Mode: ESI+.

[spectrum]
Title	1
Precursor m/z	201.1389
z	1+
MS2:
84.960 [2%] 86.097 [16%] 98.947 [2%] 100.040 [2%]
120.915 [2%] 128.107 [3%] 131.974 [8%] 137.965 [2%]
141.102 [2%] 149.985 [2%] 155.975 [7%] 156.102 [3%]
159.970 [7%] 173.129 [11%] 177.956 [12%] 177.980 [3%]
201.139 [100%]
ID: Best ion formula, uncertain: C13H17N2+. Retention 57 s.

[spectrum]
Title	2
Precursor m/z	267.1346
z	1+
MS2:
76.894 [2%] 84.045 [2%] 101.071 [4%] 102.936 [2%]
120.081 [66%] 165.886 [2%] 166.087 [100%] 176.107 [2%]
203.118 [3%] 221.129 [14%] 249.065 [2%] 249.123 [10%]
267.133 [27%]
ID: Likely H-Thr-Phe-OH, CC(O)C(N)C(=O)NC(Cc1ccccc1)C(=O)O or a close isomer (C13H18N2O4, [M+H]+). Likely class: Carboxylic acids and derivatives. Retention 62 s.
Possible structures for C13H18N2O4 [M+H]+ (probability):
0.86 H-Thr-Phe-OH, CC(O)C(N)C(=O)NC(Cc1ccccc1)C(=O)O
0.14 not listed
Fragment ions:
267.133 C13H19N2O4+ precursor
249.123 C13H17N2O3+ loss of H2O
221.129 C12H17N2O2+ loss of CH2O2
166.087 C9H12NO2+
120.081 C8H10N+

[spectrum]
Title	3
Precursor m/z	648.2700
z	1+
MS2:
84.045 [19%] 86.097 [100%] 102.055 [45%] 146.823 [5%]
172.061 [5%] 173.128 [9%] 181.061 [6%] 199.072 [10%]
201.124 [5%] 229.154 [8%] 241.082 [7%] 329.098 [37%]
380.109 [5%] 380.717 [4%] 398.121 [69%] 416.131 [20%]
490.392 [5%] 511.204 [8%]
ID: Ion C26H42N5O14+, likely [M+H]+ of C26H41N5O14; structure open. Retention 127 s.
Fragment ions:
416.131 C16H22N3O10+
398.121 C16H20N3O9+
380.109 C16H18N3O8+
241.082 C10H13N2O5+
229.154 C11H21N2O3+
201.124 C9H17N2O3+
199.072 C8H11N2O4+
181.061 C8H9N2O3+
173.128 C8H17N2O2+
102.055 C4H8NO2+
86.097 C5H12N+
84.045 C4H6NO+

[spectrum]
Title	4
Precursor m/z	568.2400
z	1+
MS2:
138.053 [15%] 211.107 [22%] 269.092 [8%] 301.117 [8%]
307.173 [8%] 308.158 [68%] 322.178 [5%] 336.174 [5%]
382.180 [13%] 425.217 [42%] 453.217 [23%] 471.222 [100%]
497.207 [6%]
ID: Best ion formula, uncertain: C23H39N5NaO8S+. Another ion of the same compound would help confirm this. Retention 127 s.
Fragment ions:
138.053 C5H9NNaO2+

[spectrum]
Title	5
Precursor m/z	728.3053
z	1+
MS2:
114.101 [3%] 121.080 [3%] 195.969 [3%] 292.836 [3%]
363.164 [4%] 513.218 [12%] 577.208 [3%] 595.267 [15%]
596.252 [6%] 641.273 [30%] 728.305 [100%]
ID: Ion C32H47N7NaO9S+, likely [M+Na]+ of C32H47N7O9S; structure open. Another ion of the same compound would help confirm this. Retention 135 s.
Fragment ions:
728.305 C32H47N7NaO9S+ precursor
121.080 C4H13N2S+

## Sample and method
Instrument: Q Exactive
Sample metadata: medium: LB agar; run type: medium control
Dataset: Pseud Bac timecourse 2
Accession: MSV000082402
